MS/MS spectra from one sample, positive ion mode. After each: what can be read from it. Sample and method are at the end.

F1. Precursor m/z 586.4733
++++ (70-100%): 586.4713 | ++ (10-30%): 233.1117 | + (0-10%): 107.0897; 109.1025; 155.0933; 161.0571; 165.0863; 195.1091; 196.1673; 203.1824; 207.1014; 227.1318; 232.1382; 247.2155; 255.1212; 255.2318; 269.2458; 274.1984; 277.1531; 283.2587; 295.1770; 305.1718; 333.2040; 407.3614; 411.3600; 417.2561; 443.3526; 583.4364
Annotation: Unknown. Eluted at 523 s.

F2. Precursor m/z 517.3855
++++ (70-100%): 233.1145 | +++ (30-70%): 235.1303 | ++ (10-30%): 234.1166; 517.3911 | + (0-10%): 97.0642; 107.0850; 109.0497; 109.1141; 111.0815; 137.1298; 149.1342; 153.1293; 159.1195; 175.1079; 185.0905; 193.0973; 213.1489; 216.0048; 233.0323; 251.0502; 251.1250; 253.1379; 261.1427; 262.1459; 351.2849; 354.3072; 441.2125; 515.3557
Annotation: Ion formula probably C30H54NaO5+. Another ion of the same compound would help confirm this. (p = 0.72). Eluted at 524 s.
Peak formulas, by exact mass: m/z 213.1489 C12H21O3+; m/z 233.1145 C12H18NaO3+; m/z 235.1303 C12H20NaO3+; m/z 251.1250 C12H20NaO4+; m/z 517.3911 C30H54NaO5+ precursor

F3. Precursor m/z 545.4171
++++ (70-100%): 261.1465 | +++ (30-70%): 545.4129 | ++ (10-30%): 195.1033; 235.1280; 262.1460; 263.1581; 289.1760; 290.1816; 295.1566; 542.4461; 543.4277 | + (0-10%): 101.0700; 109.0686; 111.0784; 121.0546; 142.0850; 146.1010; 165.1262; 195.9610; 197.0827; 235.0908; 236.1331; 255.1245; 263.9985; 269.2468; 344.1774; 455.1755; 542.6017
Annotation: Ion formula probably C32H58NaO5+. This scan alone may not settle the call. (p = 0.78). Eluted at 529 s.
Peak formulas, by exact mass: m/z 111.0784 C5H12NaO+; m/z 255.1245 C13H19O5+; m/z 261.1465 C14H22NaO3+; m/z 269.2468 C17H33O2+; m/z 289.1760 C16H26NaO3+; m/z 545.4129 C32H58NaO5+ precursor

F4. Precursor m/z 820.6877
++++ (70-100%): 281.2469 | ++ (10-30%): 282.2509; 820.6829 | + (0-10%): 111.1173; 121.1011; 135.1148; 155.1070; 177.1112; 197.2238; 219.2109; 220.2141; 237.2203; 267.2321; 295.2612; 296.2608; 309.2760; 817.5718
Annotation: Small ions: 121.1011 C9H13+, 111.1173 C8H15+. Eluted at 534 s.

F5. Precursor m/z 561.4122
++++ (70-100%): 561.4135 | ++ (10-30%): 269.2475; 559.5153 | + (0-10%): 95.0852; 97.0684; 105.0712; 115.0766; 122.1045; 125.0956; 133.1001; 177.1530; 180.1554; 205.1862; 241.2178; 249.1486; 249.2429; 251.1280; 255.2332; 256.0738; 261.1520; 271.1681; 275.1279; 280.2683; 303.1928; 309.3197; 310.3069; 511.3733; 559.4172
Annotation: Ion formula probably C32H58NaO6+. Another ion of the same compound would help confirm this. Eluted at 535 s.

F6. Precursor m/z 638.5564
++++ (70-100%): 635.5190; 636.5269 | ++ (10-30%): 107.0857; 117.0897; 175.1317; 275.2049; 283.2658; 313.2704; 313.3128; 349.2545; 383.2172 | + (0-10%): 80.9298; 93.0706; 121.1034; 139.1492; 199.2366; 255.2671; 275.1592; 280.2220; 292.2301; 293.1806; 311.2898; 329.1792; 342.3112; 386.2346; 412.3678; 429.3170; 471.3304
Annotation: Composition C35H76NO8+; not identified further. This scan alone may not settle the call. Some main peaks are unassigned, so the spectrum may be mixed. Eluted at 535 s.

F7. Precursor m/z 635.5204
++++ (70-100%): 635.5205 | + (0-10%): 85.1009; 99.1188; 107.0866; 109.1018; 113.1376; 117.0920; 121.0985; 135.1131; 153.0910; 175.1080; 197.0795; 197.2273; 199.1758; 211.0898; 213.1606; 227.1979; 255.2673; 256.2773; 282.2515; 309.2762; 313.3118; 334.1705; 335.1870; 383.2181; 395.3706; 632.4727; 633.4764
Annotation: Small ions: 117.0920 C6H13O2+, 109.1018 C8H13+, 107.0866 C8H11+, 85.1009 C6H13+. Eluted at 537 s.

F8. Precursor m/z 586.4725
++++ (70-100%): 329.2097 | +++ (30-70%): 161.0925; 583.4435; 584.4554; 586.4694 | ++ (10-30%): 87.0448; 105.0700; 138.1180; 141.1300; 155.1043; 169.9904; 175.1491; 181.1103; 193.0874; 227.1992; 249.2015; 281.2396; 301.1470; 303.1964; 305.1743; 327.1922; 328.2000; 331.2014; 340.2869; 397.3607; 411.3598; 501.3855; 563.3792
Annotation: Small ions: 105.0700 C8H9+, 87.0448 C4H7O2+. Eluted at 538 s.

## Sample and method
Source: Homo sapiens
Acquired on: maXis
Sample: treatment: immunosuppressant therapy after organ transplant; clinical group: transplant recipients, chronic illness; extract: methanol 100%; time: lab visit; material: hand skin swab; method: reverse phase C18, ESI positive, maXis Impact HD; side: Left
Data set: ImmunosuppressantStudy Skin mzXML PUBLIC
